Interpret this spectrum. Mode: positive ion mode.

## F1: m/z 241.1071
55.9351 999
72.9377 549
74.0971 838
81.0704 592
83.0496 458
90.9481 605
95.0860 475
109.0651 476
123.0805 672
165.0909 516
Tentative composition C12H17O5+. Confidence 0.57. Retention 1.4 min.
Ranked candidates for C12H16O5 [M+H]+: COC1C2OC(=O)C3CC(CC2OC(C)=O)C31: 7%; CC(=O)OCC12COC(=O)C1(C)C1CCC2O1: 7%; CC(=O)OCC12CCC(O1)C1(C)C(=O)OCC21: 3%; other: 83%
Peaks: 81.0704 C6H9+; 83.0496 C5H7O+; 95.0860 C7H11+; 109.0651 C7H9O+; 165.0909 C10H13O2+ loss of C2H4O3

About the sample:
Source given for the study: environmental samples
Instrument: Q Exactive HF
Preparation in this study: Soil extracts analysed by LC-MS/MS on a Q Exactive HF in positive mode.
This injection: method: positive mode LC-MS/MS, Q Exactive HF; setting: forest; material: forest soil
Project: Tuebingen Forest Soil Meta-Metabolome
MassIVE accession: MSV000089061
